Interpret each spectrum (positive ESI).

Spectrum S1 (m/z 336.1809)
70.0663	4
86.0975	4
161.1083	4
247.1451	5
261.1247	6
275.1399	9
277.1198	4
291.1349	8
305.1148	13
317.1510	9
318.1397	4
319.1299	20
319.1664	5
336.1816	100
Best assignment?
Small ions: 161.1083 C10H13N2+, 86.0975 C5H12N+. Often a marker: 86.0975 (leucine or isoleucine immonium); isomers are possible. Retention time: 206 s.

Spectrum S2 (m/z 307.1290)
71.0502	10	C4H7O+
104.0271	7	C7H4O+•
113.0605	21	C6H9O2+
115.0397	17	C5H7O3+
245.1294	9	C14H17N2O2+ (CH2O3 lost)
246.1124	7
261.1238	10
262.1077	8
263.1399	8	C14H19N2O3+ (CO2 lost)
275.1036	12	C14H15N2O4+ (CH4O lost)
289.1192	32
289.1554	10
290.1010	9
307.1303	100	C15H19N2O5+ precursor
Annotation?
Ion formula C15H19N2O5+; adduct and structure open. Retention time: 208 s.

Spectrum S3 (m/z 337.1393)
70.0662	3	C4H8N+
86.0974	3	C5H12N+
161.1080	5	C10H13N2+
247.1452	7	C14H19N2O2+ (C2H2O4 lost)
261.1245	7	C14H17N2O3+ (C2H4O3 lost)
275.1400	7	C15H19N2O3+ (CH2O3 lost)
291.1338	4
293.1502	4
301.1194	5	C16H17N2O4+ (2 H2O lost)
305.1143	13	C15H17N2O5+ (CH4O lost)
319.1297	16
319.1674	4
320.1158	5	C16H18NO6+ (NH3 lost)
337.1405	100	C16H21N2O6+ precursor
What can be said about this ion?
Ion formula C16H21N2O6+; adduct and structure open. Retention time: 209 s.

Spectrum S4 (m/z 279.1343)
86.0974	6	C5H12N+
147.0922	77	C9H11N2+
149.0240	10	C8H5O3+
218.1178	5
219.1143	6	C12H15N2O2+ (C2H4O2 lost)
229.0980	5	C13H13N2O2+ (CH6O2 lost)
233.1309	6	C13H17N2O2+ (CH2O2 lost)
234.1125	7
247.1084	11	C13H15N2O3+ (CH4O lost)
248.0913	6
261.1245	30	C14H17N2O3+ (H2O lost)
262.1069	18
262.1456	5
279.1361	100	C14H19N2O4+ precursor
Annotation?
C14H19N2O4+; most likely C14H18N2O4 as [M+H]+. No structure assigned. Retention time: 212 s.

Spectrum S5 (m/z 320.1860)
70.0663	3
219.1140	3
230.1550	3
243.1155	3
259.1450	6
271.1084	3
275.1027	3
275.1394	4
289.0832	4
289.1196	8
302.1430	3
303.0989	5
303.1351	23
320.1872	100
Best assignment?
Reads as metal adduct ion. Retention time: 212 s.

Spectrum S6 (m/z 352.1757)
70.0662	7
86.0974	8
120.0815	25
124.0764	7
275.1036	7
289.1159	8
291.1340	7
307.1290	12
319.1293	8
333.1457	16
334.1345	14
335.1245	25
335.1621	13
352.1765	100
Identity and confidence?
Small ions: 124.0764 C7H10NO+, 120.0815 C8H10N+, 86.0974 C5H12N+. Often a marker: 120.0815 (phenylalanine immonium), 86.0974 (leucine or isoleucine immonium); isomers are possible. Retention time: 212 s.

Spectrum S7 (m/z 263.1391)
70.0663	3	C4H8N+
86.0975	2	C5H12N+
116.0713	6	C5H10NO2+
120.0815	7	C8H10N+
203.0838	3	C11H11N2O2+ (C3H8O lost)
213.1036	3	C13H13N2O+ (CH6O2 lost)
217.1352	5	C13H17N2O+ (CH2O2 lost)
218.1172	2
231.1133	8
245.0577	6
245.0943	6
245.1295	34	C14H17N2O2+ (H2O lost)
246.1129	5
263.1400	100	C14H19N2O3+ precursor
Which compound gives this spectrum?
Ion formula C14H19N2O3+; adduct and structure open. This scan alone may not settle the call. Retention time: 213 s.

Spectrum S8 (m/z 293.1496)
70.0662	10	C4H8N+
120.0815	9	C8H10N+
126.0918	5	C7H12NO+
130.0869	21	C6H12NO2+
136.0763	9	C8H10NO+
146.0604	4	C9H8NO+
177.1034	6	C10H13N2O+
233.1300	5	C13H17N2O2+ (C2H4O2 lost)
243.1136	5	C14H15N2O2+ (CH6O2 lost)
261.1255	6	C14H17N2O3+ (CH4O lost)
275.1050	8
275.1409	21	C15H19N2O3+ (H2O lost)
276.1253	7	C15H18NO4+ (NH3 lost)
293.1523	100	C15H21N2O4+ precursor
What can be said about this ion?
Ion formula probably C15H21N2O4+. Retention time: 214 s.

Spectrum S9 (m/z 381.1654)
70.0663	10	C4H8N+
84.0455	12	C4H6NO+
86.0975	11	C5H12N+
120.0815	18	C8H10N+
136.0434	16
317.1087	10
321.1451	10
335.1222	11
349.1412	11	C17H21N2O6+ (CH4O lost)
363.1175	26
363.1570	27	C18H23N2O6+ (H2O lost)
364.1047	10
364.1429	15
381.1681	100	C18H25N2O7+ precursor
Identity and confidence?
Ion formula probably C18H25N2O7+. This ion alone may not settle the call. Retention time: 214 s.

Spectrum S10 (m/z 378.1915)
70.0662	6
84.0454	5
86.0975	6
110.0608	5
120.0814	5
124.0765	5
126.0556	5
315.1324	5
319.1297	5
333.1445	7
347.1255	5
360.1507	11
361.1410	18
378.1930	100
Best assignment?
Small ions: 126.0556 C6H8NO2+, 124.0765 C7H10NO+, 120.0814 C8H10N+, 110.0608 C6H8NO+, 84.0454 C4H6NO+. Often a marker: 120.0814 (phenylalanine immonium), 84.0454 (glutamate or glutamine fragment); isomers are possible. Retention time: 215 s.

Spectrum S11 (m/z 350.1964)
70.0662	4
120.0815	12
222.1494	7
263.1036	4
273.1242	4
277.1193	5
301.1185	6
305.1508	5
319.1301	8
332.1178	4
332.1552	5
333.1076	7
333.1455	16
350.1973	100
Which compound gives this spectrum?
Small ions: 120.0815 C8H10N+. Often a marker: 120.0815 (phenylalanine immonium); isomers are possible. Retention time: 216 s.

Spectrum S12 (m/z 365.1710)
70.0662	10	C4H8N+
86.0974	11	C5H12N+
120.0816	15	C8H10N+
124.1128	11	C8H14N+
136.0761	10	C8H10NO+
305.1142	9
319.1274	10
332.1868	26
333.1895	11
347.1241	21
347.1620	15	C18H23N2O5+ (H2O lost)
348.1098	8
348.1480	10
365.1730	100	C18H25N2O6+ precursor
Annotation?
Ion formula probably C18H25N2O6+. This ion alone may not settle the call. Retention time: 217 s.

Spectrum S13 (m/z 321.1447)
138.0557	4	C7H8NO2+
162.0920	3	C10H12NO+
245.1297	5	C14H17N2O2+ (C2H4O3 lost)
259.1451	5	C15H19N2O2+ (CH2O3 lost)
260.1297	3	C15H18NO3+ (CH3NO2 lost)
261.1241	5	C14H17N2O3+ (C2H4O2 lost)
275.1395	4
276.1252	3	C15H18NO4+ (CH3NO lost)
277.1561	4	C15H21N2O3+ (CO2 lost)
289.1189	12
303.0976	4
303.1350	22	C16H19N2O4+ (H2O lost)
304.1203	5	C16H18NO5+ (NH3 lost)
321.1461	100	C16H21N2O5+ precursor
What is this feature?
C16H21N2O5+; most likely C16H20N2O5 as [M+H]+. No structure assigned. Retention time: 218 s.

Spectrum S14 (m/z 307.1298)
56.0507	10	C3H6N+
84.0454	21	C4H6NO+
104.0537	31
144.0663	9	C6H10NO3+
147.0479	24
164.0745	32
247.1085	9	C13H15N2O3+ (C2H4O2 lost)
257.0930	14	C14H13N2O3+ (CH6O2 lost)
261.1233	9
275.1041	16	C14H15N2O4+ (CH4O lost)
289.1193	28	C15H17N2O4+ (H2O lost)
289.1557	11
290.1049	11	C15H16NO5+ (NH3 lost)
307.1304	100	C15H19N2O5+ precursor
What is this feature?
Ion formula probably C15H19N2O5+. This scan alone may not settle the call. Retention time: 218 s.

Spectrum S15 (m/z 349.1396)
70.0663	9	C4H8N+
86.0975	7	C5H12N+
124.0763	8	C7H10NO+
138.0559	7	C7H8NO2+
287.1409	7	C16H19N2O3+ (CH2O3 lost)
289.1202	11	C15H17N2O4+ (C2H4O2 lost)
303.1338	12
305.1518	9	C16H21N2O4+ (CO2 lost)
317.1152	12	C16H17N2O5+ (CH4O lost)
331.1305	27	C17H19N2O5+ (H2O lost)
331.1680	17
332.1138	10
332.1521	10
349.1412	100	C17H21N2O6+ precursor
Which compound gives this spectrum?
Ion formula probably C17H21N2O6+. This scan alone may not settle the call. Retention time: 219 s.

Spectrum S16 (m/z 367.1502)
86.0974	19	C5H12N+
120.0816	17	C8H10N+
124.0763	13	C7H10NO+
136.0763	21	C8H10NO+
270.1708	18
307.1300	13	C15H19N2O5+ (C2H4O2 lost)
317.1145	17	C16H17N2O5+ (CH6O2 lost)
321.1451	15
331.1261	14
335.1251	39	C16H19N2O6+ (CH4O lost)
349.1000	15
349.1402	60
350.1262	23	C17H20NO7+ (NH3 lost)
367.1513	100	C17H23N2O7+ precursor
What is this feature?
Ion formula probably C17H23N2O7+. Retention time: 220 s.

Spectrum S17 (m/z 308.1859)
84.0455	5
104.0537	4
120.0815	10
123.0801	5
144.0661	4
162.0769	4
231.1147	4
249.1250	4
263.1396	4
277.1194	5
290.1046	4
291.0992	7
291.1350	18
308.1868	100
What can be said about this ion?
Ion formula probably C17H26NO4+. This spectrum alone may not be enough to confirm it. Retention time: 220 s.

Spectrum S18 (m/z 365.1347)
70.0662	26	C4H8N+
86.0975	22	C5H12N+
120.0815	36	C8H10N+
124.1128	42	C8H14N+
136.0763	26	C8H10NO+
305.1148	23	C15H17N2O5+ (C2H4O2 lost)
319.1282	27
332.1874	47
333.1475	24
347.1247	55
347.1631	55
348.1116	22
348.1508	27
365.1358	100	C17H21N2O7+ precursor
What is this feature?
Ion formula probably C17H21N2O7+. Retention time: 221 s.

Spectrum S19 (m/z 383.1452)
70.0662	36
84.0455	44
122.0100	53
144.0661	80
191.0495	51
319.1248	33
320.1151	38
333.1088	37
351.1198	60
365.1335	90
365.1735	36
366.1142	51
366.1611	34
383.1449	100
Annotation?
Small ions: 144.0661 C6H10NO3+. Retention time: 222 s.

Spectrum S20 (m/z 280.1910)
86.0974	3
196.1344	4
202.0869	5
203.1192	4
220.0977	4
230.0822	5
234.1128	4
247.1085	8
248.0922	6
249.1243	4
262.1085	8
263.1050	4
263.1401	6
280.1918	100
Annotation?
Small ions: 86.0974 C5H12N+. Often a marker: 86.0974 (leucine or isoleucine immonium); isomers are possible. Retention time: 223 s.

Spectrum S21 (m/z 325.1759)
175.1122	6	C12H15O+
203.1069	7
251.1399	22	C13H19N2O3+ (C3H6O2 lost)
262.1080	5
266.1391	5
266.1639	14	C14H22N2O3+•
280.1195	5	C14H18NO5+ (C2H7N lost)
280.1556	6	C15H22NO4+ (CH3NO lost)
293.1145	5
307.1299	11
307.1670	6	C16H23N2O4+ (H2O lost)
308.1145	8
310.1531	12
325.1779	100	C16H25N2O5+ precursor
Identity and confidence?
Ion formula probably C16H25N2O5+. Retention time: 224 s.

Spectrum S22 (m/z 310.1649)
84.0454	7	C4H6NO+
88.0404	17	C3H6NO2+
98.0610	8	C5H8NO+
120.0815	8	C8H10N+
124.0764	8	C7H10NO+
190.1229	6	C12H16NO+
192.1025	11	C11H14NO2+
250.1446	16	C14H20NO3+ (C2H4O2 lost)
291.1351	11
292.0826	8
292.1195	11
293.1139	7
293.1501	9
310.1662	100	C16H24NO5+ precursor
Identity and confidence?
Ion formula probably C16H24NO5+. Retention time: 224 s.

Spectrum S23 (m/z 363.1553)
70.0662	10	C4H8N+
86.0974	9	C5H12N+
110.0609	6	C6H8NO+
136.0761	7	C8H10NO+
285.1239	8
303.1347	13
317.1100	6
317.1488	12
331.1293	25
332.1882	6
345.1071	13
345.1461	23	C18H21N2O5+ (H2O lost)
346.1300	12	C18H20NO6+ (NH3 lost)
363.1572	100	C18H23N2O6+ precursor
What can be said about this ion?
Ion formula probably C18H23N2O6+. Retention time: 224 s.

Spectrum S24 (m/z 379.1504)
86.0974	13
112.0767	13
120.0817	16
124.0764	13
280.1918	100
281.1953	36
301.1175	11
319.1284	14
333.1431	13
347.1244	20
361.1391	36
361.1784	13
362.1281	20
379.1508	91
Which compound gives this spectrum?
Small ions: 124.0764 C7H10NO+, 120.0817 C8H10N+, 112.0767 C6H10NO+, 86.0974 C5H12N+. Often a marker: 120.0817 (phenylalanine immonium); isomers are possible. Retention time: 226 s.

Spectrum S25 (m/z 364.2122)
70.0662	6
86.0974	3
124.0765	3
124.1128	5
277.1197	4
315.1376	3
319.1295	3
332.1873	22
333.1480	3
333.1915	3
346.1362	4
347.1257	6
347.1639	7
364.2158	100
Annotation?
Neutral losses: CH4O to 332.1873. Small ions: 124.1128 C8H14N+, 124.0765 C7H10NO+, 86.0974 C5H12N+. Retention time: 227 s.

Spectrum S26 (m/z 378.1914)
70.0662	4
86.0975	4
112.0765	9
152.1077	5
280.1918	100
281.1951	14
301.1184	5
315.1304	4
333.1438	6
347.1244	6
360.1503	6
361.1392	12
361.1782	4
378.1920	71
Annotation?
Small ions: 152.1077 C9H14NO+, 112.0765 C6H10NO+. Candidate ion formulas, none certain: C20H28NO6+ (score 0.26, explains 47%). Retention time: 227 s.

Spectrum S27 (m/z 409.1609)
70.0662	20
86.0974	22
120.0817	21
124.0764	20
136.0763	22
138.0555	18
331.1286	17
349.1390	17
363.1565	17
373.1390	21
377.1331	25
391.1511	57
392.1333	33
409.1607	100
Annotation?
Small ions: 138.0555 C7H8NO2+, 136.0763 C8H10NO+, 124.0764 C7H10NO+, 120.0817 C8H10N+, 86.0974 C5H12N+. Often a marker: 136.0763 (tyrosine immonium), 120.0817 (phenylalanine immonium), 86.0974 (leucine or isoleucine immonium); isomers are possible. Retention time: 228 s.

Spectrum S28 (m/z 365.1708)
86.0975	8	C5H12N+
120.0816	9	C8H10N+
124.1128	9	C8H14N+
136.0764	12	C8H10NO+
277.1201	9	C14H17N2O4+ (C4H8O2 lost)
315.1343	8
319.1277	8
332.1871	30
333.1463	10	C17H21N2O5+ (CH4O lost)
333.1899	14
347.1227	14
347.1613	18
348.1473	10	C18H22NO6+ (NH3 lost)
365.1730	100	C18H25N2O6+ precursor
Which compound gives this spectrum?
Ion formula probably C18H25N2O6+. This scan alone may not settle the call. Retention time: 228 s.

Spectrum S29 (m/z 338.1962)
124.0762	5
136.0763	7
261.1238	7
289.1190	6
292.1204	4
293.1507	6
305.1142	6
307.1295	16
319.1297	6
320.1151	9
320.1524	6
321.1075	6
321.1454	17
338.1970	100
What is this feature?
Ion formula probably C18H28NO5+. This spectrum alone may not be enough to confirm it. Retention time: 229 s.

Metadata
Listed for the study as a whole: Synechococcus, environmental samples
Instrument: Q Exactive
Method: Pos mode, MS2
Project: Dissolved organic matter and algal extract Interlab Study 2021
